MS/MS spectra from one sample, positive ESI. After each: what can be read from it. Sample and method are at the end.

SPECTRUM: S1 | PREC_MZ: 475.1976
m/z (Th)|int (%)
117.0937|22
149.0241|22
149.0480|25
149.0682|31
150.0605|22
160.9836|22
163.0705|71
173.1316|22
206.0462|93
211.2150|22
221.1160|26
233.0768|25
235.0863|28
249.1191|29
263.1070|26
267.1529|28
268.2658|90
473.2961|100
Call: Tentative composition C25H31O9+. Another ion of the same compound would help confirm this. Some main peaks are unassigned, so the spectrum may be mixed. Retention time: 5.1 min.

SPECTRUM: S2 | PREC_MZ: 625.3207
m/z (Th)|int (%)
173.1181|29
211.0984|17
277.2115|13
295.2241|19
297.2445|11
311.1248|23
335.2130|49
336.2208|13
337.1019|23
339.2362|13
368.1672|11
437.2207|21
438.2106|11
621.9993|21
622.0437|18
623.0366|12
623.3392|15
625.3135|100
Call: Tentative composition C30H50NaO12+. Another ion of the same compound would help confirm this. Retention time: 5.2 min.

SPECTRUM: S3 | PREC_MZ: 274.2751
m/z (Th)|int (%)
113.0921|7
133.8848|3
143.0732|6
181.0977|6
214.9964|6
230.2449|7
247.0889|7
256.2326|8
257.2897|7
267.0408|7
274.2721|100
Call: Tentative composition C16H36NO2+. A better scan would help confirm this. Retention time: 4.7 min.

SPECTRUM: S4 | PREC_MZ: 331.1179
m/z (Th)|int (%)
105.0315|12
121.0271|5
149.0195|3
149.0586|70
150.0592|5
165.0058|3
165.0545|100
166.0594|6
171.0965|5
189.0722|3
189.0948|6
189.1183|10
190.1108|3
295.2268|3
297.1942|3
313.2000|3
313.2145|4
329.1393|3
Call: Likely formula C18H18O6 ([M+H]+, ion C18H19O6+). Class: Benzene and substituted derivatives. A better scan would help confirm this. Retention time: 4.7 min.
Structure candidates for C18H18O6 [M+H]+, most likely first: O=C(OCCOCCOC(=O)c1ccc(O)cc1)c1ccccc1 (in silico): 7% | O=C(OCCOCCOC(=O)c1ccccc1O)c1ccccc1 (in silico): 4% | other: 89%

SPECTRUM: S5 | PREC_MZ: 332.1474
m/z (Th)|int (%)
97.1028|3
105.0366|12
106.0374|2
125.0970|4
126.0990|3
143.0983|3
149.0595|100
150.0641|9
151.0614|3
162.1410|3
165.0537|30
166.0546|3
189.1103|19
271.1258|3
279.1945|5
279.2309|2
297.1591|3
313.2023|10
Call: Likely formula C18H18O5 ([M+NH4]+, ion C18H22NO5+). A better scan would help confirm this. Retention time: 4.7 min.
Structure candidates for C18H18O5 [M+NH4]+, most likely first: Diethylene glycol dibenzoate, O=C(OCCOCCOC(=O)c1ccccc1)c1ccccc1: 43% | other: 57%

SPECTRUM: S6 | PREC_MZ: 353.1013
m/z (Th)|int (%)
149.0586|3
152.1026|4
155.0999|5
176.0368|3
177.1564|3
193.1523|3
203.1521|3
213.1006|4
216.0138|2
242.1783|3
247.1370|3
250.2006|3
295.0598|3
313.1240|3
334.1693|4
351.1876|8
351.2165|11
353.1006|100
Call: Composition C18H18NaO6+; not identified further. Another ion of the same compound would help confirm this. Retention time: 4.6 min.

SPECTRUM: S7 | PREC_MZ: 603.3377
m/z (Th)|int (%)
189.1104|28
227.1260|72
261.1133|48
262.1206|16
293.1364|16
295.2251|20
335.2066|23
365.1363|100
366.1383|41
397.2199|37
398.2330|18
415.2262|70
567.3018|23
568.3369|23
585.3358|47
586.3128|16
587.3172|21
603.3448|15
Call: Composition C30H51O12+; not identified further. A better scan would help confirm this. Retention time: 5.2 min.

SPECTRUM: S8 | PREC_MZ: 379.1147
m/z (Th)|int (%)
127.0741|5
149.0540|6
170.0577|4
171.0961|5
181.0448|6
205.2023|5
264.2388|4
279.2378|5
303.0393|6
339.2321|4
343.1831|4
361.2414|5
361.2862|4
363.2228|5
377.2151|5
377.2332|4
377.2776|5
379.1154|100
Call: Tentative composition C20H20NaO6+. Another ion of the same compound would help confirm this. Retention time: 5.0 min.

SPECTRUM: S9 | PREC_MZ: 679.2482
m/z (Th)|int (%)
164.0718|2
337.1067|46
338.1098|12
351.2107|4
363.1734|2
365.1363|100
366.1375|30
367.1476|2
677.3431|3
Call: Ranked ion formulas (unconfirmed): C29H43O18+, score 0.08. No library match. Retention time: 4.9 min.

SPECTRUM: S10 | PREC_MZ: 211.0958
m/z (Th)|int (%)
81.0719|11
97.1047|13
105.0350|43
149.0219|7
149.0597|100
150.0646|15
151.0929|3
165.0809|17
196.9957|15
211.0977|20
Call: Likely 2-(2-Hydroxyethoxy)ethyl benzoate, O=C(OCCOCCO)c1ccccc1 (C11H14O4, [M+H]+). Class: Benzene and substituted derivatives. A better scan would help confirm this. Retention time: 5.0 min.
Structure candidates for C11H14O4 [M+H]+, most likely first: 2-(2-Hydroxyethoxy)ethyl benzoate, O=C(OCCOCCO)c1ccccc1: 76% | other: 24%

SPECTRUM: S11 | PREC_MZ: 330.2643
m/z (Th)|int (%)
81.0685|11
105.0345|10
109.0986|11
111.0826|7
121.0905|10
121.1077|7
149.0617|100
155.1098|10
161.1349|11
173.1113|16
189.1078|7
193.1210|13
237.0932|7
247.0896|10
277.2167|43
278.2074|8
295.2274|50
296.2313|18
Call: Losses from the precursor: H2O + NH3 to 295.2274. Fragments: 295.2274 C18H31O3+, 277.2167 C18H29O2+. Tentative composition C18H36NO4+. Some main peaks are unassigned, so the spectrum may be mixed. Retention time: 5.3 min.

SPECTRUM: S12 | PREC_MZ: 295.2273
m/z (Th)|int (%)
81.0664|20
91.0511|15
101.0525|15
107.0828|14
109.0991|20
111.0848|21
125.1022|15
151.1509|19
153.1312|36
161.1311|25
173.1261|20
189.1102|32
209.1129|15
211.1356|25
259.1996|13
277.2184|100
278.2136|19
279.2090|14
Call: Losses from the precursor: H2O to 277.2184. Formula: undetermined. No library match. Retention time: 5.1 min.

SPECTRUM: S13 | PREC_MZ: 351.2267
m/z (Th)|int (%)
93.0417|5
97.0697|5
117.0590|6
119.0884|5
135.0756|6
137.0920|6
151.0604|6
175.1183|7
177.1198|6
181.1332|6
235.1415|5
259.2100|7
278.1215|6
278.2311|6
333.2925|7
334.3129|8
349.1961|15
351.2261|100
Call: Composition C17H32N2NaO4+; not identified further. Another ion of the same compound would help confirm this. Retention time: 4.9 min.

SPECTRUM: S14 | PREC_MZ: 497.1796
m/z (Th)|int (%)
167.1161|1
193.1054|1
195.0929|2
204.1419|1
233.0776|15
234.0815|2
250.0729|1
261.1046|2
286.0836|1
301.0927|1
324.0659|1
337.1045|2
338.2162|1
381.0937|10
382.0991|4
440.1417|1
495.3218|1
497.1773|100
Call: Fragment formulas: 381.0937 C19H18NaO7+, 233.0776 C11H14NaO4+. Likely formula C25H30O9 ([M+Na]+, ion C25H30NaO9+). Class: Benzene and substituted derivatives. Retention time: 5.1 min.

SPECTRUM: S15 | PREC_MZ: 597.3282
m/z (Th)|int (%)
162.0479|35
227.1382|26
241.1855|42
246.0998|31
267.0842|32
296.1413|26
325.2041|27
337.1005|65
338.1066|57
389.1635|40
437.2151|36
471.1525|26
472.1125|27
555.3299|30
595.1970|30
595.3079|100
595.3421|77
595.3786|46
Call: Tentative composition C29H50NaO11+. Another ion of the same compound would help confirm this. Retention time: 5.2 min.

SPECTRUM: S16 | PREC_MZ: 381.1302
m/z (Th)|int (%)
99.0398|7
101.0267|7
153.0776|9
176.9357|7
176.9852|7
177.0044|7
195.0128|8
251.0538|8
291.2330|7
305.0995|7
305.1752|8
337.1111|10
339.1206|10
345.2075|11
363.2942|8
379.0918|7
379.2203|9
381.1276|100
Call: Losses from the precursor: C2H2O to 339.1206. Composition C20H22NaO6+; not identified further. Another ion of the same compound would help confirm this. Retention time: 5.2 min.

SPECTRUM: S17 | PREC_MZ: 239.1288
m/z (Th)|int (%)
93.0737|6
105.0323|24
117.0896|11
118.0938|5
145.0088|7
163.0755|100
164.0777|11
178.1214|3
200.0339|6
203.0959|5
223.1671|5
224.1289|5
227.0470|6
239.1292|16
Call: Likely formula C13H18O4 ([M+H]+, ion C13H19O4+). Class: Benzene and substituted derivatives. A better scan would help confirm this. Retention time: 4.7 min.

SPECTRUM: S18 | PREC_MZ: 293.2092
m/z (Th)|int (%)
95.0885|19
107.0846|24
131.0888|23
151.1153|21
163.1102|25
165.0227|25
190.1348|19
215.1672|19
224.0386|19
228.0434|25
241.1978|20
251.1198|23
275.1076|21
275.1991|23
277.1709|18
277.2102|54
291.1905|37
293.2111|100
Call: Losses from the precursor: H2O to 275.1991. Tentative composition C18H29O3+. A better scan would help confirm this. Some main peaks are unassigned, so the spectrum may be mixed. Retention time: 5.0 min.

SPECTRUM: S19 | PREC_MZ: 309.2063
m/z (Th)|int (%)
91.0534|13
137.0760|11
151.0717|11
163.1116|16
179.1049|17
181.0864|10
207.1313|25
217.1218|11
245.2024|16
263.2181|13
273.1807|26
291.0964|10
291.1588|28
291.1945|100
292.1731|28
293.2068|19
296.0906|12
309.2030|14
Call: Losses from the precursor: H2O to 291.1945. Fragment formulas: 291.1945 C18H27O3+, 181.0864 C10H13O3+, 179.1049 C11H15O2+, 163.1116 C11H15O+, 91.0534 C7H7+. Tentative composition C18H29O4+. Retention time: 5.3 min.

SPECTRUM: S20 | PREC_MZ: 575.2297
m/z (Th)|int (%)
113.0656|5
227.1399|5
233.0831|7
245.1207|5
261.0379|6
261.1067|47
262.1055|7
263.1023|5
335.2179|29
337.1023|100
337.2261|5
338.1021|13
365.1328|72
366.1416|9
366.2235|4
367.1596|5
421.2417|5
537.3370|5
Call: Tentative composition C31H36NaO9+. A better scan would help confirm this. Retention time: 5.1 min.

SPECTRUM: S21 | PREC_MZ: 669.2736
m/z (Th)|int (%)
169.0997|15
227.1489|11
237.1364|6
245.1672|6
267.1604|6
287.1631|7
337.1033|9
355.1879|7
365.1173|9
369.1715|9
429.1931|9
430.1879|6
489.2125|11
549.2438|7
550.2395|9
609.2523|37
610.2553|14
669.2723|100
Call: Losses from the precursor: C2H4O2 to 609.2523, C6H12O6 to 489.2125. Formula: undetermined. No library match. Retention time: 4.7 min.

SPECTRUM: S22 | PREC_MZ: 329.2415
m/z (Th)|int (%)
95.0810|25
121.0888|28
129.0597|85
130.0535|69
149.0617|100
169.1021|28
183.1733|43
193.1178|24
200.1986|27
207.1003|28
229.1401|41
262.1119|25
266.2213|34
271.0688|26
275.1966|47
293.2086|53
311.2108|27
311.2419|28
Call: Losses from the precursor: C5H7NO3 to 200.1986. Composition C17H33N2O4+; not identified further. A better scan would help confirm this. Retention time: 5.0 min.

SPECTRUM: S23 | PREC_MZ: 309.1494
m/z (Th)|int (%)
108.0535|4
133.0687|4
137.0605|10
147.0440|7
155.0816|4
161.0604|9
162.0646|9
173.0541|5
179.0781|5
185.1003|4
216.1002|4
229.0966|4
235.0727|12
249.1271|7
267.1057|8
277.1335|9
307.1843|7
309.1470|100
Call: Losses from the precursor: C3H6 to 267.1057, C2H4O2 to 249.1271. Low-mass fragments fit 173.0541 C6H9N2O4+. Formula: undetermined. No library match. Retention time: 4.8 min.

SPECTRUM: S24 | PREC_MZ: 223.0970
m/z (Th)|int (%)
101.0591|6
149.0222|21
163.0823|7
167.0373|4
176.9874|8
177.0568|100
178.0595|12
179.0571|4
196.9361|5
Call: Losses from the precursor: C2H6O to 177.0568. Composition C12H15O4+; not identified further. A better scan would help confirm this. Some main peaks are unassigned, so the spectrum may be mixed. Retention time: 4.7 min.

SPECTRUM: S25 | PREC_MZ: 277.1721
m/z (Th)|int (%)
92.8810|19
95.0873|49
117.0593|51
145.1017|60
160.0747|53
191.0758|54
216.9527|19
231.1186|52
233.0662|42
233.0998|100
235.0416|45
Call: Low-mass fragments fit 145.1017 C11H13+, 95.0873 C7H11+. Formula: undetermined. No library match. Retention time: 4.8 min.

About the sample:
Species: Homo sapiens
Instrument: maXis
Preparation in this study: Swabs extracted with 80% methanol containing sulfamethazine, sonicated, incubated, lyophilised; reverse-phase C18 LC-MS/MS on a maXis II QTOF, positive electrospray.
Material: skin swab
Treatment: decomposition of donor body outdoors
Method: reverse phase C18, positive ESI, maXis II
Clinical group: deceased
Extract: 80% methanol
Title: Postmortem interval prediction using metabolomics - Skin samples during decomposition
